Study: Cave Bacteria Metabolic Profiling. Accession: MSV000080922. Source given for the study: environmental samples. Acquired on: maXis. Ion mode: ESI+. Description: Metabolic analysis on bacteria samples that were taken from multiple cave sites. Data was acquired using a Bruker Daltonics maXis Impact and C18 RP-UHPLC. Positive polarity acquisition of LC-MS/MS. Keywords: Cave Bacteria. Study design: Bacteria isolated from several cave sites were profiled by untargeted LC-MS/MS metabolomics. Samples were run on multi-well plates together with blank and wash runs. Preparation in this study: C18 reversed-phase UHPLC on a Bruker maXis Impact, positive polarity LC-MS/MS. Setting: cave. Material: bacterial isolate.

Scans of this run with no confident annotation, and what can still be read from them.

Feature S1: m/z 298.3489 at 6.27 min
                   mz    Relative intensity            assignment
              84.9622                    22
              95.0874                    23
              98.0730                    24
             102.1295                    63             C6H16N+
             107.0488                    45
             107.0882                    23
             111.0846                    35
             146.8931                    22
             175.0938                    27
             184.2068                    32            C12H26N+
             186.2224                   441            C12H28N+
             187.2287                    42
             188.2345                    21
             210.8355                    22
             212.2369                    29 C14H30N+ (C6H14 lost)
             214.2537                    94 C14H32N+ (C6H12 lost)
             215.2610                    22
             225.0819                    21
             280.0682                    21
             282.2836                    28
             283.0426                    23
             298.3492                   999           precursor
Best ion formula, uncertain: C20H44N+. Class: Organonitrogen compounds.

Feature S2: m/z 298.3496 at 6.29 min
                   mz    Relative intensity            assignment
             102.1299                    45
             107.0503                    77
             108.0528                    27
             181.0861                    27
             184.2101                    36
             186.2238                   904            C12H28N+
             187.2274                   106
             214.2515                    56 C14H32N+ (C6H12 lost)
             235.0575                    28
             279.0904                    47
             281.1548                    35
             298.3498                   999           precursor
Ion formula C20H44N+; adduct and structure open. Class: Organonitrogen compounds. A better scan would help confirm this.

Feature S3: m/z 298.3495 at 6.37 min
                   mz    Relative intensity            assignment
             102.1286                    48             C6H16N+
             184.2071                    27
             186.2239                   784            C12H28N+
             187.2271                   117
             298.3494                   999           precursor
Best ion formula, uncertain: C20H44N+.

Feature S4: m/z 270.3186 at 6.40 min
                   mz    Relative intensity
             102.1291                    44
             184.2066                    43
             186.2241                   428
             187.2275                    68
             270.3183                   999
Best ion formula, uncertain: C18H40N+. A better scan would help confirm this.

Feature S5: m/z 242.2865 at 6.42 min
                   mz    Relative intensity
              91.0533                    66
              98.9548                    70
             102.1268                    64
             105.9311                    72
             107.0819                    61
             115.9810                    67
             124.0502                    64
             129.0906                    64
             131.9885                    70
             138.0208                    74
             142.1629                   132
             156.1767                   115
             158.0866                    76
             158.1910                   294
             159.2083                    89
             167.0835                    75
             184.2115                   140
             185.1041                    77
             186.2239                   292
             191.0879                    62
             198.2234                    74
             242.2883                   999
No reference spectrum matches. No confident formula. Mass differences fit C4H8 to 186.2239. Fragments with one fitting formula: 158.1910 C10H24N+.

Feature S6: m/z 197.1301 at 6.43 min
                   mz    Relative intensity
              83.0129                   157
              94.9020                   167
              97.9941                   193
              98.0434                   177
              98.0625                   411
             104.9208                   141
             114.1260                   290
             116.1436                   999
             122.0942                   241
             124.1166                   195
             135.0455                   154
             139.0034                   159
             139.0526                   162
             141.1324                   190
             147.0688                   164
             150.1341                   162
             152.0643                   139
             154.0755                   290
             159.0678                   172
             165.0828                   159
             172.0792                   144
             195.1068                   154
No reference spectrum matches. No confident formula. Fragments with one fitting formula: 116.1436 C7H18N+.

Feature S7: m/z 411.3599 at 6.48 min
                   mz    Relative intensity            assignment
              84.0822                   999             C5H10N+
              86.0909                   142
              93.0579                   124
             101.0739                   139
             130.0881                   690           C6H12NO2+
             130.1146                   109
             131.0939                   118
             133.0673                   138
             139.0526                   109              C11H7+
             147.1159                   431             C11H15+
             189.0408                   113
             219.0619                   109
             239.0909                   147
             279.0509                   145
             286.9356                   119
             313.2015                   199
             331.2154                   147
             339.2105                   129
             348.3246                   130 C23H42NO+ (CH5NO2 lost)
             357.2439                   151
             358.2439                   119
             411.3586                   306           precursor
Likely formula C24H46N2O3 ([M+H]+, ion C24H47N2O3+). Class: Carboxylic acids and derivatives.

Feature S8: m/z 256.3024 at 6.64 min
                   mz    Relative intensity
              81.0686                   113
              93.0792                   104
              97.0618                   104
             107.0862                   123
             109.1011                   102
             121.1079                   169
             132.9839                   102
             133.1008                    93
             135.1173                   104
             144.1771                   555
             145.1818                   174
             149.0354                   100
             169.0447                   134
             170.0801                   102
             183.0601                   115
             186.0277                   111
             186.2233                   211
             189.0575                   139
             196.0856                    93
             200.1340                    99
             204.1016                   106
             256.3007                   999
Best ion formula, uncertain: C17H38N+. A better scan would help confirm this.

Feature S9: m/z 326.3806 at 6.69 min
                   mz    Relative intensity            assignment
              84.0577                    31
              95.0901                    31
             102.1299                    92
             124.0393                    36
             125.0931                    31
             137.0606                    34
             166.0736                    35
             167.0888                    49
             177.1012                    31
             187.9550                    34
             195.0853                    84
             201.1703                    31
             205.9689                    32
             212.2391                    82            C14H30N+
             213.2390                    52
             214.2546                   452            C14H32N+
             215.2569                    86
             222.1237                    31
             251.0900                    34
             261.1258                    31
             323.0510                    37
             326.3787                   999           precursor
Best ion formula, uncertain: C22H48N+. A better scan would help confirm this.

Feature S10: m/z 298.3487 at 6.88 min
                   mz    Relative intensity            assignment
              46.9488                    53
              74.9666                    42
              93.0674                    43
              95.0841                    50
             102.1284                    89             C6H16N+
             106.0684                    43
             114.1281                    52             C7H16N+
             119.0862                    83
             123.0983                    40
             128.1414                    42
             144.9862                    41
             151.0902                    44
             158.1115                    40
             185.9678                    40
             186.2233                   737            C12H28N+
             187.2268                   169
             194.1056                    41
             209.0638                    40
             214.2480                    90
             215.2558                    44
             248.0966                    42
             298.3473                   999           precursor
Best ion formula, uncertain: C20H44N+.

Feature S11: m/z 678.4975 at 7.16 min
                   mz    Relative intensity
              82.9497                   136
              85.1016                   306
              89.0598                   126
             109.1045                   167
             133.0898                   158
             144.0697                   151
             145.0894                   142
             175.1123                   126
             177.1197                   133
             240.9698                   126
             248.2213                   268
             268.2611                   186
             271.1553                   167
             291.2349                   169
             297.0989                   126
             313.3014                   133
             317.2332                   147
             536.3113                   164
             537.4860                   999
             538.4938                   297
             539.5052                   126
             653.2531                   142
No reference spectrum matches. Formula candidates: C36H72NO8S+, score 0.17. Fragments with one fitting formula: 89.0598 C4H9O2+, 85.1016 C6H13+.

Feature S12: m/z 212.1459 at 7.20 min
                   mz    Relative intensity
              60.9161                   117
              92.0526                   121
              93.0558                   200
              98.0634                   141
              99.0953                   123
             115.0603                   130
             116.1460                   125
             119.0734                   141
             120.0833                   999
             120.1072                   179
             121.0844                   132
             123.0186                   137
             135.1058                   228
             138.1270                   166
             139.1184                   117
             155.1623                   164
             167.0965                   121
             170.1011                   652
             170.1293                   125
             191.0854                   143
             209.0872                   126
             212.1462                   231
Ion formula C15H18N+; adduct and structure open. A better scan would help confirm this. Some main peaks are unassigned, so the spectrum may be mixed.

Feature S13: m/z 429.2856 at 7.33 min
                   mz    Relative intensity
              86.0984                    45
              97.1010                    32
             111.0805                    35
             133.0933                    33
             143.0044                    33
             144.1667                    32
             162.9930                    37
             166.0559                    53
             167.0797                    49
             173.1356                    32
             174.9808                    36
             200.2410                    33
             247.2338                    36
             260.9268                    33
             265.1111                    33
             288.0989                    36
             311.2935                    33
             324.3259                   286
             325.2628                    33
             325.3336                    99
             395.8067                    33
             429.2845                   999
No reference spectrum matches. No confident formula. Fragments with one fitting formula: 97.1010 C7H13+, 86.0984 C5H12N+. Often a marker: 86.0984 (leucine or isoleucine immonium); isomers are possible.

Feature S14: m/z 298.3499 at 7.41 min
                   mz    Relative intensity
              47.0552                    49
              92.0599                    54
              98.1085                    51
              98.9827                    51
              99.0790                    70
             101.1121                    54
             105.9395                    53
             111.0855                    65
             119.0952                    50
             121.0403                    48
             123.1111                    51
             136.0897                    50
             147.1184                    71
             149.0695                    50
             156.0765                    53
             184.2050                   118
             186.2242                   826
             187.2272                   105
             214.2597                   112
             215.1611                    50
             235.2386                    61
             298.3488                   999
Best ion formula, uncertain: C20H44N+. A better scan would help confirm this.

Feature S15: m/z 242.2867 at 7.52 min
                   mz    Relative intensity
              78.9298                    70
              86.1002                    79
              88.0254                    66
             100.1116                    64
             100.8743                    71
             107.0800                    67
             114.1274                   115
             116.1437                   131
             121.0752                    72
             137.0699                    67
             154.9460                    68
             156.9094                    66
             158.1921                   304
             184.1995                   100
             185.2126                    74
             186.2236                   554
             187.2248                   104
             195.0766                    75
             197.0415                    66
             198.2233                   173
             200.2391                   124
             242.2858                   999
Best ion formula, uncertain: C16H36N+. A better scan would help confirm this.

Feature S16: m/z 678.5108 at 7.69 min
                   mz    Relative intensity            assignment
              85.1053                    67
              95.0867                   122              C7H11+
              98.0653                    57
             109.1045                    74
             111.1204                    57
             124.1263                    65
             137.1352                    80
             143.1162                    59
             145.0010                    58
             239.2545                    57
             283.2880                    63
             296.2741                    73
             301.0800                    62
             318.0405                    60
             343.2261                    90
             495.2838                    57
             537.4932                   999           C34H65O4+
             538.4979                   246
             538.5545                    81          C35H72NO2+
             539.4977                   101
             539.6629                    62
             678.5071                    59           precursor
Best ion formula, uncertain: C36H73NO8P+.

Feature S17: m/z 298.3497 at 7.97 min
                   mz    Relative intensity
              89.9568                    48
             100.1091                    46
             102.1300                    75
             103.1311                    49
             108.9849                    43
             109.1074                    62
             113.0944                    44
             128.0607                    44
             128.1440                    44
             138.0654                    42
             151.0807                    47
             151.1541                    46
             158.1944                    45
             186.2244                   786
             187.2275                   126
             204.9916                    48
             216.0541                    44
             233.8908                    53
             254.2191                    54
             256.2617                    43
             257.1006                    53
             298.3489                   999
Best ion formula, uncertain: C20H44N+. A better scan would help confirm this.

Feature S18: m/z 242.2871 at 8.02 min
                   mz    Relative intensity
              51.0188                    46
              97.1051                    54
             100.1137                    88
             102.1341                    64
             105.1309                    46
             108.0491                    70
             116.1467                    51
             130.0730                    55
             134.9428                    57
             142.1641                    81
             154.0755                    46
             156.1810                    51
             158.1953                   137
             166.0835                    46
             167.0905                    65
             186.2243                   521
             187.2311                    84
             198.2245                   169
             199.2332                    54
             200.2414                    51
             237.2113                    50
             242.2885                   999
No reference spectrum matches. No confident formula. Mass differences fit C4H8 to 186.2243. Fragments with one fitting formula: 100.1137 C6H14N+.

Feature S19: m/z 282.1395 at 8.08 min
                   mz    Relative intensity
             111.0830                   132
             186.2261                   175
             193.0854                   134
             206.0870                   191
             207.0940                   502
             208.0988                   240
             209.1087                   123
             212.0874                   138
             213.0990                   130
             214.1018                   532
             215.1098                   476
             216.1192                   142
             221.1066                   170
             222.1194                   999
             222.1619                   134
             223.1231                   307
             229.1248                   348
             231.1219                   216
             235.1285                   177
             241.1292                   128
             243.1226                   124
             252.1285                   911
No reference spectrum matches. No confident formula. Mass differences fit CH2O to 252.1285, C2H4O2 to 222.1194.

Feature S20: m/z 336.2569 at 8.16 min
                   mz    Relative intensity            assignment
              71.1042                    35
              95.0885                    44
             108.0037                    34
             109.1000                    65              C8H13+
             110.0981                    38
             111.0827                    40
             114.0988                    38
             116.9489                    44
             119.0845                    65              C9H11+
             137.0954                    41             C9H13O+
             141.0880                    38
             152.1085                    59            C9H14NO+
             153.1109                    40
             155.0205                    35
             164.0786                    38
             195.0912                   161
             196.0965                    40
             224.1310                   999          C12H18NO3+
             225.1378                   168
             254.8716                    36
             256.8270                    35
             336.2541                   380           precursor
Likely formula C20H33NO3 ([M+H]+, ion C20H34NO3+). A better scan would help confirm this.

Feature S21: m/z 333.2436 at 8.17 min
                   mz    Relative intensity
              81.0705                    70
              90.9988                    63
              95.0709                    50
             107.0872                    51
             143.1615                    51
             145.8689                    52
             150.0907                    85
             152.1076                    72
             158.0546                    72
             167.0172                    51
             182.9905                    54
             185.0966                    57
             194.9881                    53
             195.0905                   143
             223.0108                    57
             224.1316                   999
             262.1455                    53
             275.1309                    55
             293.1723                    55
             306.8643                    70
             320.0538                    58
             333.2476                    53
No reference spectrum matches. No confident formula. Fragments with one fitting formula: 107.0872 C8H11+, 81.0705 C6H9+.

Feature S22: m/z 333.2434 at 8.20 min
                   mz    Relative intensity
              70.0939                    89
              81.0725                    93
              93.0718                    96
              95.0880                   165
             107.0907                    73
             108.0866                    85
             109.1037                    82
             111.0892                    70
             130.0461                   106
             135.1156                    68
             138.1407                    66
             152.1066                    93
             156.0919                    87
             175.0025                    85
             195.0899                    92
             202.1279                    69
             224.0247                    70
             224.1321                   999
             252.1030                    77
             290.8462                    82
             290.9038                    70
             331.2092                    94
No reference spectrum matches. No confident formula. Fragments with one fitting formula: 93.0718 C7H9+.
